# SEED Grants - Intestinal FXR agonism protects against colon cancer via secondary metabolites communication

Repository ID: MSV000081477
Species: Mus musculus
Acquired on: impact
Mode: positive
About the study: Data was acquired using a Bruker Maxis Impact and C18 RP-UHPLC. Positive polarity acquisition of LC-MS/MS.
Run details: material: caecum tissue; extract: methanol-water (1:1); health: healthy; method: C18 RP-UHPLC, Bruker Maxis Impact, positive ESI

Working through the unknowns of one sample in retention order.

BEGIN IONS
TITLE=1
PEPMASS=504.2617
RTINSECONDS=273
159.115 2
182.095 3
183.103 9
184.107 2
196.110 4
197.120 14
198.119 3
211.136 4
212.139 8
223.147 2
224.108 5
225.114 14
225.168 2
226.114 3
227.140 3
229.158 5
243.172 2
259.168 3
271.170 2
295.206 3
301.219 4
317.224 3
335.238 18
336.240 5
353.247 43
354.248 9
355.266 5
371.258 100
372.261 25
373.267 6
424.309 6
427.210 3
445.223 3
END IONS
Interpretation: Likely formula C24H38O8S ([M+NH4]+, ion C24H42NO8S+).

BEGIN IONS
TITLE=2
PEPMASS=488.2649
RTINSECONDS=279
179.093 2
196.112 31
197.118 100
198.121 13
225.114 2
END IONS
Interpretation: Ion formula probably C27H38NO7+. This scan alone may not settle the call.

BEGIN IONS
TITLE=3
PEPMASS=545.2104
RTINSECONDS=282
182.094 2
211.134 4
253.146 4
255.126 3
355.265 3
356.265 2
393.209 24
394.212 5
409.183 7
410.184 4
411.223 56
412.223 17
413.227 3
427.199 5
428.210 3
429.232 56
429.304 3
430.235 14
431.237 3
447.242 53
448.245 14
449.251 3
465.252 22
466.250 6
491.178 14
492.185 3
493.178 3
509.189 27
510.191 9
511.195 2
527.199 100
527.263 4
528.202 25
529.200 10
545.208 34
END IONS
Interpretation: Losses from the precursor: H2O to 527.199, 2 H2O to 509.189, 3 H2O to 491.178, SO3 to 465.252.

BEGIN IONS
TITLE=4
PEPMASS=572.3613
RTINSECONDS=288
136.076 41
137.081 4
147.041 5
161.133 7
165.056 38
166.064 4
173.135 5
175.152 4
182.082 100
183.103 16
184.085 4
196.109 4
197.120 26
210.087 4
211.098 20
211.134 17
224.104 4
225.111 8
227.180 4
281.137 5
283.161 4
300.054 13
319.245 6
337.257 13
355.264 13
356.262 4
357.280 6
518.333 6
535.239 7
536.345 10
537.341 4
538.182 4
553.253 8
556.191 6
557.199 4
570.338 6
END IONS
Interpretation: Ion formula probably C30H54NO7S+.
Peak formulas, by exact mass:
  m/z 355.264 C21H39O2S+
  m/z 319.245 C21H35S+
  m/z 300.054 C12H14NO6S+
  m/z 281.137 C15H21O5+
  m/z 225.111 C12H17O4+
  m/z 211.134 C15H17N+•
  m/z 211.098 C14H13NO+•
  m/z 197.120 C14H15N+•
  m/z 183.103 C13H13N+•
  m/z 182.082 C9H12NO3+
  m/z 175.152 C10H23S+
  m/z 173.135 C10H21S+
  m/z 161.133 C12H17+
  m/z 136.076 C8H10NO+

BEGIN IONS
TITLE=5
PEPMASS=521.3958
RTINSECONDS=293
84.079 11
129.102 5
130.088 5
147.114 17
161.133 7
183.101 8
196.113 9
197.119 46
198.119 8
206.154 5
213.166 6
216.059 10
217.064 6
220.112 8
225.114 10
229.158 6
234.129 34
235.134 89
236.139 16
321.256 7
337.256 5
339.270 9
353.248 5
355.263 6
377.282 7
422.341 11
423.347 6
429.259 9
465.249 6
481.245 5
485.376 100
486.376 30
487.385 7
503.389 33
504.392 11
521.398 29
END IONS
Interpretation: Likely formula C30H52N2O5 ([M+H]+, ion C30H53N2O5+).

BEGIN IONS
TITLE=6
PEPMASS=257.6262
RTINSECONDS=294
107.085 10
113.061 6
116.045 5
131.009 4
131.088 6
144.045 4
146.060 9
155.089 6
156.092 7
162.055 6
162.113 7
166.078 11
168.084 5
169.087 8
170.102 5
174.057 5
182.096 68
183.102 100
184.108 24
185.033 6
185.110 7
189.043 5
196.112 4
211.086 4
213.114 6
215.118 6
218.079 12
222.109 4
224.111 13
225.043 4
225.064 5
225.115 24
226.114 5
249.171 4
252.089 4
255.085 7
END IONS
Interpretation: Unassigned.

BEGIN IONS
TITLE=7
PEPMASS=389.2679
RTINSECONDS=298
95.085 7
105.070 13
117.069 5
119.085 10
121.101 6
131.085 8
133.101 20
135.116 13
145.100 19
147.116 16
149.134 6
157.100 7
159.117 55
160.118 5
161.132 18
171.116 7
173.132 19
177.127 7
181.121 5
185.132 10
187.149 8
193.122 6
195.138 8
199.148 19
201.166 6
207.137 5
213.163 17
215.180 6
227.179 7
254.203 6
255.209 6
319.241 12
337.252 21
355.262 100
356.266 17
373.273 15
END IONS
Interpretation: Ion formula C24H37O4+; adduct and structure open. Likely class: Steroids and steroid derivatives. Possibly formed in the source.
Peak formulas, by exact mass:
  m/z 255.209 C19H27+
  m/z 227.179 C17H23+
  m/z 215.180 C16H23+
  m/z 213.163 C16H21+
  m/z 207.137 C13H19O2+
  m/z 199.148 C15H19+
  m/z 195.138 C12H19O2+
  m/z 193.122 C12H17O2+
  m/z 187.149 C14H19+
  m/z 185.132 C14H17+
  m/z 181.121 C11H17O2+
  m/z 177.127 C12H17O+
  m/z 173.132 C13H17+
  m/z 171.116 C13H15+
  m/z 161.132 C12H17+
  m/z 159.117 C12H15+
  m/z 157.100 C12H13+
  m/z 147.116 C11H15+
  m/z 145.100 C11H13+
  m/z 135.116 C10H15+
  m/z 133.101 C10H13+
  m/z 131.085 C10H11+
  m/z 121.101 C9H13+
  m/z 119.085 C9H11+
  m/z 117.069 C9H9+
  m/z 105.070 C8H9+
  m/z 95.085 C7H11+

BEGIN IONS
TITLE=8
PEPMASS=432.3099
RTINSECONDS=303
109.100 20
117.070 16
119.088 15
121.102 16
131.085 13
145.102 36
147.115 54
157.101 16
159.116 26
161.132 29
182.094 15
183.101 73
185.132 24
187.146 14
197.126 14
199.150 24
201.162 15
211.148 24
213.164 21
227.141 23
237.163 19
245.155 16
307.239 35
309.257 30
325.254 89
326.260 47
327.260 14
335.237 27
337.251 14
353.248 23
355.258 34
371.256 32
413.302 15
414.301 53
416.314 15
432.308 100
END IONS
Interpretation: Ion formula C26H42NO4+; adduct and structure open.
Peak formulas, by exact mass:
  m/z 432.308 precursor
  m/z 414.301 C26H40NO3+ loss of H2O
  m/z 371.256 C24H35O3+ loss of C2H7NO
  m/z 353.248 C24H33O2+ loss of C2H9NO2
  m/z 337.251 C24H33O+ loss of C2H9NO3
  m/z 335.237 C24H31O+ loss of C2H11NO3
  m/z 326.260 C23H34O+•
  m/z 309.257 C23H33+
  m/z 237.163 C18H21+
  m/z 211.148 C16H19+
  m/z 185.132 C14H17+
  m/z 183.101 C10H15O3+
  m/z 182.094 C10H14O3+•
  m/z 161.132 C12H17+
  m/z 159.116 C12H15+
  m/z 157.101 C12H13+
  m/z 131.085 C10H11+
  m/z 121.102 C9H13+
  m/z 117.070 C9H9+
  m/z 109.100 C8H13+

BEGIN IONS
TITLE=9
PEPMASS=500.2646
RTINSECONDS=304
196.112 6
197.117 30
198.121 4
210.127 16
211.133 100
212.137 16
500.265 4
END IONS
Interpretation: Ion formula probably C28H38NO7+. This scan alone may not settle the call.

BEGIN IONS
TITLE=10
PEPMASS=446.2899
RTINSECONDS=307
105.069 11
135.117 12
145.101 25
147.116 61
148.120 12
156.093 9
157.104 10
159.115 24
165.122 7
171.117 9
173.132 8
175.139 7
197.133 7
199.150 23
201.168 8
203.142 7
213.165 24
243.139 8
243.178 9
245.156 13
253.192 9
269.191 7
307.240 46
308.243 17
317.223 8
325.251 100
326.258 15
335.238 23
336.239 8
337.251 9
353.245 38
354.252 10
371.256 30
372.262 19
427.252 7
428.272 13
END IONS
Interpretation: Ion formula probably C24H41NNaO5+. Another ion of the same compound would help confirm this.
Peak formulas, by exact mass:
  m/z 372.262 C22H37NaO3+•
  m/z 354.252 C22H35NaO2+•
  m/z 337.251 C22H34NaO+
  m/z 326.258 C21H35NaO+•
  m/z 203.142 C14H19O+
  m/z 197.133 C15H17+
  m/z 173.132 C13H17+
  m/z 171.117 C13H15+
  m/z 147.116 C11H15+
  m/z 145.101 C11H13+
  m/z 135.117 C10H15+
  m/z 105.069 C8H9+

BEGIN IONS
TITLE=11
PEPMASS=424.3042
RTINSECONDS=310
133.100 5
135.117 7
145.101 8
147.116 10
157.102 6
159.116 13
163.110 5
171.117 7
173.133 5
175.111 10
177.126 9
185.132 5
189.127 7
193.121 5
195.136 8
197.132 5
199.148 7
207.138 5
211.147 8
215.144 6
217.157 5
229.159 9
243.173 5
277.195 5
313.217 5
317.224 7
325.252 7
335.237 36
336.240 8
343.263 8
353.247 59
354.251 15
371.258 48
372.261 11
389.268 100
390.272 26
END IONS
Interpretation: Likely formula C24H38O5 ([M+NH4]+, ion C24H42NO5+).
Possible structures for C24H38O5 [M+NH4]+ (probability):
  0.15 CC(CCC(=O)O)C1CCC2C3C(O)C(=O)C4CC(O)CCC4(C)C3CCC12C
  0.04 CC(CCC(=O)O)C1CCC2C3OC(=O)CC4CC(O)CCC4(C)C3CCC12C
  0.04 2beta,3beta-Dihydroxy-6-oxo-5alpha-cholan-24-oic Acid, CC(CCC(=O)O)C1CCC2C3CC(=O)C4CC(O)C(O)CC4(C)C3CCC12C
  0.77 other
Peak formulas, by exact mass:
  m/z 389.268 C24H37O4+ loss of H2O + NH3
  m/z 371.258 C24H35O3+ loss of 2 H2O + NH3
  m/z 353.247 C24H33O2+ loss of H9NO3
  m/z 343.263 C23H35O2+ loss of CH7NO3
  m/z 335.237 C24H31O+ loss of H11NO4
  m/z 325.252 C23H33O+ loss of CH9NO4
  m/z 313.217 C21H29O2+
  m/z 277.195 C21H25+
  m/z 217.157 C15H21O+
  m/z 211.147 C16H19+
  m/z 207.138 C13H19O2+
  m/z 199.148 C15H19+
  m/z 197.132 C15H17+
  m/z 193.121 C12H17O2+
  m/z 189.127 C13H17O+
  m/z 185.132 C14H17+
  m/z 177.126 C12H17O+
  m/z 175.111 C12H15O+
  m/z 171.117 C13H15+
  m/z 163.110 C11H15O+
  m/z 159.116 C12H15+
  m/z 157.102 C12H13+
  m/z 147.116 C11H15+
  m/z 145.101 C11H13+
  m/z 135.117 C10H15+
  m/z 133.100 C10H13+

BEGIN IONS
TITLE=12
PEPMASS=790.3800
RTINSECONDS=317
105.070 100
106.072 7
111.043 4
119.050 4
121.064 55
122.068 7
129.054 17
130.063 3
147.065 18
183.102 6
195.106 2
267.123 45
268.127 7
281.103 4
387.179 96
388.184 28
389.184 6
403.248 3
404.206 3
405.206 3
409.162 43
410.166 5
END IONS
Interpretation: Ion formula probably C44H56NO12+. Another ion of the same compound would help confirm this.
Peak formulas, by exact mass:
  m/z 409.162 C24H25O6+
  m/z 387.179 C22H27O6+
  m/z 267.123 C14H19O5+
  m/z 183.102 C10H15O3+
  m/z 147.065 C6H11O4+
  m/z 129.054 C6H9O3+
  m/z 121.064 C8H9O+
  m/z 105.070 C8H9+

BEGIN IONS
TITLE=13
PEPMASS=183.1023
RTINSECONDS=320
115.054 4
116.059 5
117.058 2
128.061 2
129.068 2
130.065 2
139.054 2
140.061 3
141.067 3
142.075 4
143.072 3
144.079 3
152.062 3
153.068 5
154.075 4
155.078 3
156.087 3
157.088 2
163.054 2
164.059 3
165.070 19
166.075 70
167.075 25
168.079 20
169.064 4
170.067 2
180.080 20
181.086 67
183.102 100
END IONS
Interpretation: Ion formula probably C10H15O3+. Possibly formed in the source.

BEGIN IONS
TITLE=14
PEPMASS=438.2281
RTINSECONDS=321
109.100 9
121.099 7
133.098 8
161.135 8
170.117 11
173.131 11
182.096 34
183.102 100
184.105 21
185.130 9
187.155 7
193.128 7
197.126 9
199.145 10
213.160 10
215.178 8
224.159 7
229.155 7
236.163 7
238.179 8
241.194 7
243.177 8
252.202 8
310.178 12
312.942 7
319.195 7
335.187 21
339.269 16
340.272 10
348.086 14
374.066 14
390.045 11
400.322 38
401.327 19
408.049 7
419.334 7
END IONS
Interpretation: Ion formula probably C26H32NO5+.
Peak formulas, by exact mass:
  m/z 335.187 C22H25NO2+•
  m/z 310.178 C20H24NO2+
  m/z 241.194 C18H25+
  m/z 238.179 C14H24NO2+
  m/z 236.163 C14H22NO2+
  m/z 215.178 C16H23+
  m/z 183.102 C10H15O3+
  m/z 182.096 C13H12N+
  m/z 170.117 C9H16NO2+

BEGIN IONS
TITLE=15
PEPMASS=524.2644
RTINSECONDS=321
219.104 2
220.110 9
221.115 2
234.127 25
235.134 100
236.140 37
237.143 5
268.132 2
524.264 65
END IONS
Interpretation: Ion formula probably C30H38NO7+. This scan alone may not settle the call.
